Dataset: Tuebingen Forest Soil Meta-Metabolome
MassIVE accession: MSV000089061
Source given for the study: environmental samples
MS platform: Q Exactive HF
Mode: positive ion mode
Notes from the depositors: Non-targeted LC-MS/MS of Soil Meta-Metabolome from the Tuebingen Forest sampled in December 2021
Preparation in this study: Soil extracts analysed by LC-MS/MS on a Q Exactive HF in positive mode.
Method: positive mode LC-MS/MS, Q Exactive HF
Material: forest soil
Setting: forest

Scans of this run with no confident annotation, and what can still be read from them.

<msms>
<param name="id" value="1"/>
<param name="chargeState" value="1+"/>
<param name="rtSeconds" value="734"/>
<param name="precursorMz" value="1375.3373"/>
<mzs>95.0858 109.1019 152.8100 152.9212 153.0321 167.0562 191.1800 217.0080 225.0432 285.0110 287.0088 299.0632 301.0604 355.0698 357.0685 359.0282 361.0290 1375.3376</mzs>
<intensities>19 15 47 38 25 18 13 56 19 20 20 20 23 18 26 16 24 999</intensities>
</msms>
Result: By mass alone: 167.0562 C6H7N4O2+, 95.0858 C7H11+.

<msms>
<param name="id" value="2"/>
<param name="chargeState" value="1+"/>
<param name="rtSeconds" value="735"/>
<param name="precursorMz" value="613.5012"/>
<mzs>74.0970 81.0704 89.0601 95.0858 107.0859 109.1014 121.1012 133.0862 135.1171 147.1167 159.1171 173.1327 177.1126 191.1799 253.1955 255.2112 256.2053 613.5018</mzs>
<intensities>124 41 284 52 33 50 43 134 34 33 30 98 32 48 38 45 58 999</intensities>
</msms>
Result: By mass alone: 109.1014 C8H13+, 107.0859 C8H11+, 95.0858 C7H11+, 89.0601 C4H9O2+, 81.0704 C6H9+.

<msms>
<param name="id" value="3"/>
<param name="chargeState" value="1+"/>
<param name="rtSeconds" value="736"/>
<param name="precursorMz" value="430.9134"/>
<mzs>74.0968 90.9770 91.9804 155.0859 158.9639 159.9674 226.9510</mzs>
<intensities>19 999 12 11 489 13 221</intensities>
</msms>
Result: Probably not a sample metabolite as such: salt cluster ion, C6H6O12Na7+. Confidence 0.84.

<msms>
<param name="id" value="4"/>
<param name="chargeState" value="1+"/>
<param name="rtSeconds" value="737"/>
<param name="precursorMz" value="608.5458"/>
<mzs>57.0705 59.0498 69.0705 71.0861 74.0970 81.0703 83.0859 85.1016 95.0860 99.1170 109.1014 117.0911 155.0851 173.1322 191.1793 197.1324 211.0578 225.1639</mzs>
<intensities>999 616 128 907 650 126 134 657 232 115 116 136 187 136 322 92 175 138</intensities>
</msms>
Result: By mass alone: 155.0851 C12H11+, 117.0911 C6H13O2+, 109.1014 C8H13+, 99.1170 C7H15+, 95.0860 C7H11+, 85.1016 C6H13+, 83.0859 C6H11+, 81.0703 C6H9+.

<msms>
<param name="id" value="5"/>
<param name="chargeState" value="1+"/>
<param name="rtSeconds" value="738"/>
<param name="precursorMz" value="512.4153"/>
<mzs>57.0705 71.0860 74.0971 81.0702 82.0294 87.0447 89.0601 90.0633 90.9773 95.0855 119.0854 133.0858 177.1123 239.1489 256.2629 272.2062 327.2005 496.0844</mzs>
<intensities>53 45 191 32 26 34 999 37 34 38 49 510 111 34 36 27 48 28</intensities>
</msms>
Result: Tentatively Dodecylheptaglycol, CCCCCCCCCCCCOCCOCCOCCOCCOCCOCCOCCO or a related isomer (C26H54O8, [M+NH4]+). Confidence 0.58.
Candidates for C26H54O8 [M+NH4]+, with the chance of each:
- 58% Dodecylheptaglycol, CCCCCCCCCCCCOCCOCCOCCOCCOCCOCCOCCO
- 42% not listed
Annotated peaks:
- 57.0705 C4H9+
- 71.0860 C5H11+
- 89.0601 C4H9O2+
- 119.0854 C9H11+
- 177.1123 C8H17O4+
- 327.2005 C14H31O8+ (C12H27N lost)

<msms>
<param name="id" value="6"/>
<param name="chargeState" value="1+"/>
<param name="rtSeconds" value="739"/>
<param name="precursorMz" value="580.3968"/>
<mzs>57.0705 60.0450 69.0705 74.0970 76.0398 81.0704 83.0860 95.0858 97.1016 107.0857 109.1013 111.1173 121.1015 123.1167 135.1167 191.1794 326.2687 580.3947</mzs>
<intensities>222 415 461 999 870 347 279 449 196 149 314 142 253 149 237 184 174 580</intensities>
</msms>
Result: By mass alone: 111.1173 C8H15+, 109.1013 C8H13+, 107.0857 C8H11+, 97.1016 C7H13+, 95.0858 C7H11+, 83.0860 C6H11+, 81.0704 C6H9+, 76.0398 C2H6NO2+.

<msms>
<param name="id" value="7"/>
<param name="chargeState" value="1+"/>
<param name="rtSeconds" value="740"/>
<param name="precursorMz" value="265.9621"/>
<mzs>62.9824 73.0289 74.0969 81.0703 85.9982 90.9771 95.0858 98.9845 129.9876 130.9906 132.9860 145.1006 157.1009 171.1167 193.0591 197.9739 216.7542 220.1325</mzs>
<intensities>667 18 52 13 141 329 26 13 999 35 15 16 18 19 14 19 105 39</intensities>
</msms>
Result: Likely inorganic or metal-containing ion. Confidence 0.80.

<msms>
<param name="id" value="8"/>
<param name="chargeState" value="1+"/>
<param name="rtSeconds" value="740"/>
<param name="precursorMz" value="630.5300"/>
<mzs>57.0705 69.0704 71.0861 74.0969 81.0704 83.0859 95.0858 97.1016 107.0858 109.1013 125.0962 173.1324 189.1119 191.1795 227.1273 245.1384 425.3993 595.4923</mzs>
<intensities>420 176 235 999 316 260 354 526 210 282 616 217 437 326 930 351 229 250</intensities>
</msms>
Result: By mass alone: 125.0962 C8H13O+, 109.1013 C8H13+, 107.0858 C8H11+, 97.1016 C7H13+, 95.0858 C7H11+, 83.0859 C6H11+, 69.0704 C5H9+.

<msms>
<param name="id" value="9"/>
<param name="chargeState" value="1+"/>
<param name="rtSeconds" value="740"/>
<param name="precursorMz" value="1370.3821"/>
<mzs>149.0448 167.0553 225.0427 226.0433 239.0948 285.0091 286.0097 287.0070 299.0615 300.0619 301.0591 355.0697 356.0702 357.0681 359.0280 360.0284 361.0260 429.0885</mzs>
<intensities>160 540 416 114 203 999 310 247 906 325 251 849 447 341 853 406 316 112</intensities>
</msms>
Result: Likely siloxane background ion. Confidence 0.95.

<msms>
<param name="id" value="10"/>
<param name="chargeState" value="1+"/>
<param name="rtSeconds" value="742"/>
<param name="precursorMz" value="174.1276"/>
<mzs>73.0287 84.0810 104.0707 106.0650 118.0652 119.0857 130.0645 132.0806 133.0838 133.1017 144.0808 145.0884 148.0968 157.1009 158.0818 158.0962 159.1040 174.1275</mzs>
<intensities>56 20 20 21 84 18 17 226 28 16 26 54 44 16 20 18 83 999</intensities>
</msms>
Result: Likely 2,2,4-Trimethyl-1,2-dihydroquinoline, CC1=CC(C)(C)Nc2ccccc21 (C12H15N, [M+H]+). Confidence 0.72.
Candidates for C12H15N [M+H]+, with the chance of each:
- 72% 2,2,4-Trimethyl-1,2-dihydroquinoline, CC1=CC(C)(C)Nc2ccccc21
- 28% not listed
Annotated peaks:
- 84.0810 C5H10N+ (C7H6 lost)
- 106.0650 C7H8N+ (C5H8 lost)
- 118.0652 C8H8N+ (C4H8 lost)
- 119.0857 C9H11+ (C3H5N lost)
- 130.0645 C9H8N+ (C3H8 lost)
- 132.0806 C9H10N+ (C3H6 lost)
- 144.0808 C10H10N+ (C2H6 lost)
- 157.1009 C12H13+ (NH3 lost)
- 158.0962 C11H12N+ (CH4 lost)
- 159.1040 C11H13N+•
- 174.1275 C12H16N+ (precursor)

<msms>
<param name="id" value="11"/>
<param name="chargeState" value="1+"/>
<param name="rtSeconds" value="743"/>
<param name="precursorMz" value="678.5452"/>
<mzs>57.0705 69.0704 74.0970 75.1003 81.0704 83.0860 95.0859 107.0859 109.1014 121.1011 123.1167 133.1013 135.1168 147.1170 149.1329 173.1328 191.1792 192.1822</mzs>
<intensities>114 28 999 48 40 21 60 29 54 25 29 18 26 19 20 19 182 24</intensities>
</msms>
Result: By mass alone: 109.1014 C8H13+, 95.0859 C7H11+.

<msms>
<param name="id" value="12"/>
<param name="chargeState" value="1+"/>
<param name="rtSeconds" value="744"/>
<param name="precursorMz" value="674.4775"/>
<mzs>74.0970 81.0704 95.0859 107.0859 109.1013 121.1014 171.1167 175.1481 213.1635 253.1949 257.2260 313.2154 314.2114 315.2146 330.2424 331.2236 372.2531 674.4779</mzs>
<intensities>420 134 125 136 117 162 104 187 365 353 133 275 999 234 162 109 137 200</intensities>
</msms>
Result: By mass alone: 171.1167 C13H15+, 109.1013 C8H13+, 107.0859 C8H11+, 95.0859 C7H11+, 81.0704 C6H9+.

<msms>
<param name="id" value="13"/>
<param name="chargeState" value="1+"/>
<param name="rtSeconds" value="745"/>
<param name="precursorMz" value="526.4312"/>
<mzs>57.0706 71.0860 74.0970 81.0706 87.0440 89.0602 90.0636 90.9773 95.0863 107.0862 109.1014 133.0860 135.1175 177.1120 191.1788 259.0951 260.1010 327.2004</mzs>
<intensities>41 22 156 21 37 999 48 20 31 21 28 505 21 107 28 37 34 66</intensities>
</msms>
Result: Ion formula probably C27H60NO8+. Confidence 0.62.
Candidates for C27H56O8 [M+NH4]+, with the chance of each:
- 24% CCCCCCCCCCCCCOCCOCCOCCOCCOCCOCCOCCO
- 3% CC(C)CCCCCCCCCCOCCOCCOCCOCCOCCOCCOCCO
- 3% CCCCCCCCCCCC(C)OCCOCCOCCOCCOCCOCCOCCO (in silico)
- 70% not listed
Annotated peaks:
- 57.0706 C4H9+

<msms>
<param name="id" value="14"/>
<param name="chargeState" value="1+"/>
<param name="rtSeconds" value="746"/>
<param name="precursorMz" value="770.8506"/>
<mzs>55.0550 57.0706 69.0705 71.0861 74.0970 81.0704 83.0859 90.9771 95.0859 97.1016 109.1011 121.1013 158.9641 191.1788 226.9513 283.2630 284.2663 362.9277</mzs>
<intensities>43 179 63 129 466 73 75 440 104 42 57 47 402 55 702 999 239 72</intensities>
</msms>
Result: By mass alone: 109.1011 C8H13+, 95.0859 C7H11+, 83.0859 C6H11+, 81.0704 C6H9+.

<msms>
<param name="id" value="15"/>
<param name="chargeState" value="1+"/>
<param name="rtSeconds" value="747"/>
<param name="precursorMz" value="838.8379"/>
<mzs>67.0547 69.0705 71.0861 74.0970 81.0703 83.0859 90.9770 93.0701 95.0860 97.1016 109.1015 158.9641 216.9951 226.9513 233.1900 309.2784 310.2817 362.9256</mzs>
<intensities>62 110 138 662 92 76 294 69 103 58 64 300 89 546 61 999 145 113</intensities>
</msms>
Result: By mass alone: 109.1015 C8H13+, 97.1016 C7H13+, 95.0860 C7H11+, 93.0701 C7H9+, 83.0859 C6H11+, 81.0703 C6H9+, 67.0547 C5H7+.

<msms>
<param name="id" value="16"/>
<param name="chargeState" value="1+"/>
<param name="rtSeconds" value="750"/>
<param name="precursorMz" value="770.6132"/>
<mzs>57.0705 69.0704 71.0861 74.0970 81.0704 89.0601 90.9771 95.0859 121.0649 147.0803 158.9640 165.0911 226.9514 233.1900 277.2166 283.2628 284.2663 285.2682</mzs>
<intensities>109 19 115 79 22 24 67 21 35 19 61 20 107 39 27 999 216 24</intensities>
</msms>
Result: Tentatively CCCCCCCCCCCCCCCC(=O)OCCOCCOCCOCCOCCOCCOCCOc1ccc(CCCCCCCC)cc1 or a related isomer (C44H80O9, [M+NH4]+). Confidence 0.52.
Candidates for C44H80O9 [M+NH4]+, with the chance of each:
- 42% CCCCCCCCCCCCCCCC(=O)OCCOCCOCCOCCOCCOCCOCCOc1ccc(CCCCCCCC)cc1
- 3% CCCCCCCCCCCCCCCC(=O)OCCOCCOCCOCCOCCOCCOCCOc1ccc(C(C)(C)CC(C)(C)C)cc1 (in silico)
- 55% not listed
Annotated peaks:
- 57.0705 C4H9+
- 71.0861 C5H11+
- 283.2628 C18H35O2+

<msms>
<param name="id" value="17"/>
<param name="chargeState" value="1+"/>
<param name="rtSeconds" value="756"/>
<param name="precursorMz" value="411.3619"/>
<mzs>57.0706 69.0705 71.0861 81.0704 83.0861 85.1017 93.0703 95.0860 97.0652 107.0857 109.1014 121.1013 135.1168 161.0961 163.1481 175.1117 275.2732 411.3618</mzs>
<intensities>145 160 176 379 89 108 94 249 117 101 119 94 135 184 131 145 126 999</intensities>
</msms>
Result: C29H47O+; most likely C29H46O as [M+H]+. No structure assigned. Confidence 0.71.
Candidates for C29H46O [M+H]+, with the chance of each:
- 28% Stigmasta-4,6-dien-3-one, CCC(CCC(C)C1CCC2C3C=CC4=CC(=O)CCC4(C)C3CCC12C)C(C)C
- 8% Stigmasta-3,5-dien-7-one, CCC(CCC(C)C1CCC2C3C(=O)C=C4C=CCCC4(C)C3CCC12C)C(C)C
- 3% 2,4-Methylene cholesterol, C=C1CC2(C)C(=CCC3C2CCC2(C)C(C(C)CCCC(C)C)CCC32)C(=C)C1O
- 61% not listed
Annotated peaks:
- 57.0706 C4H9+
- 69.0705 C5H9+
- 71.0861 C5H11+
- 81.0704 C6H9+
- 83.0861 C6H11+
- 85.1017 C6H13+
- 93.0703 C7H9+
- 95.0860 C7H11+
- 97.0652 C6H9O+
- 107.0857 C8H11+
- 109.1014 C8H13+
- 161.0961 C11H13O+
- 163.1481 C12H19+
- 175.1117 C12H15O+
- 275.2732 C20H35+ (C9H12O lost)
- 411.3618 C29H47O+ (precursor)

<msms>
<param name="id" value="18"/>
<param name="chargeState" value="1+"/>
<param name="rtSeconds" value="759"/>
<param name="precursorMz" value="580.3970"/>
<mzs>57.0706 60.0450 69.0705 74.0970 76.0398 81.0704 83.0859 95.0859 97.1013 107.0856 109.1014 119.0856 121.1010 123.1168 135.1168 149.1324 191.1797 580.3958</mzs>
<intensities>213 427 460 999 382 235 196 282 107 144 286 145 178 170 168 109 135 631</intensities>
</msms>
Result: By mass alone: 149.1324 C11H17+, 119.0856 C9H11+, 109.1014 C8H13+, 107.0856 C8H11+, 97.1013 C7H13+, 95.0859 C7H11+, 83.0859 C6H11+, 81.0704 C6H9+, 76.0398 C2H6NO2+.

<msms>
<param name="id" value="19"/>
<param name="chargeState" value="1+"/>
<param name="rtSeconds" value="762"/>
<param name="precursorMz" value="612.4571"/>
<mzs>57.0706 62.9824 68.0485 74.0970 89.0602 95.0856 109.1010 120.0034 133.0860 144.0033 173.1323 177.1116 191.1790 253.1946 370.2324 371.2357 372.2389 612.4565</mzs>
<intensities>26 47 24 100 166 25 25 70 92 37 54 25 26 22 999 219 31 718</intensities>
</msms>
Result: By mass alone: 89.0602 C4H9O2+.

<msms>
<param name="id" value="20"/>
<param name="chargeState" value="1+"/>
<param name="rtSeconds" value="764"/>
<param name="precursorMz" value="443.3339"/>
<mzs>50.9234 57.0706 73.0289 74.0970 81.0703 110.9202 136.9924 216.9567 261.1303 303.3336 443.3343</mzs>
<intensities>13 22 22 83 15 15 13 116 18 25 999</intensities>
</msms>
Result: Ion formula C23H48NaO6+; adduct and structure open. This ion alone may not settle the call.

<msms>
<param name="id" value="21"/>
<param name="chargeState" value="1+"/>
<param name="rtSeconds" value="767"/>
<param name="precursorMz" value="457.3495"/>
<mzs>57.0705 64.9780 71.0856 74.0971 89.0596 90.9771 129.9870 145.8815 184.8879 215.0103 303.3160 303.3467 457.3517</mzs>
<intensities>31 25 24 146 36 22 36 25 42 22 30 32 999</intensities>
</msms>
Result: By mass alone: 89.0596 C4H9O2+, 71.0856 C5H11+.

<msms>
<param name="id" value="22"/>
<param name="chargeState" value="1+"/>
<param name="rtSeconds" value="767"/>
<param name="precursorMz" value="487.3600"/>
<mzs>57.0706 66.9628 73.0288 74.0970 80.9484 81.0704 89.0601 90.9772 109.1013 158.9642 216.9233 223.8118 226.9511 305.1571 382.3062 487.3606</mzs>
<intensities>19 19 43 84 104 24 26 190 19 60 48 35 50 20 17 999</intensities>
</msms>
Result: Ion formula C25H52NaO7+; adduct and structure open. This ion alone may not settle the call.

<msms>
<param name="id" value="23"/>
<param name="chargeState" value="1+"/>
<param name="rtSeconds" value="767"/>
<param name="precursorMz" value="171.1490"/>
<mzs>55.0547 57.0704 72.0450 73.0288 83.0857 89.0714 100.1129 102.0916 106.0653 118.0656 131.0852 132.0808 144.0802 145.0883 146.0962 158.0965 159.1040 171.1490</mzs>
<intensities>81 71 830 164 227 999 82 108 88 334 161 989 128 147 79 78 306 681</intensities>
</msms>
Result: C9H19N2O+; most likely C9H18N2O as [M+H]+. No structure assigned.

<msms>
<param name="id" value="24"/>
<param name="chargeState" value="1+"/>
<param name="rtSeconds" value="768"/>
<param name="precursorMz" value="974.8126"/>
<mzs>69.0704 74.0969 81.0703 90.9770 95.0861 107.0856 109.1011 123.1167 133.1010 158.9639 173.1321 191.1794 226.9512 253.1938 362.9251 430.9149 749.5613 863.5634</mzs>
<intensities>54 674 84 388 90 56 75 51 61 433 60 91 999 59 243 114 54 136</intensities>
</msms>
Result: Probably not a sample metabolite as such: salt cluster ion, C14H10O24F6Na13+. This scan alone may not settle the call. Confidence 0.86.

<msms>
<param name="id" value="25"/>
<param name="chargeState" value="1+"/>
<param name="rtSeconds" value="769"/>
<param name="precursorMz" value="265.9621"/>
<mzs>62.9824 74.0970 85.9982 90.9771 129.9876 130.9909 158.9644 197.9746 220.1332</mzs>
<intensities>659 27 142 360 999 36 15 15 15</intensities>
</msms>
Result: Likely inorganic or metal-containing ion. Confidence 0.80.
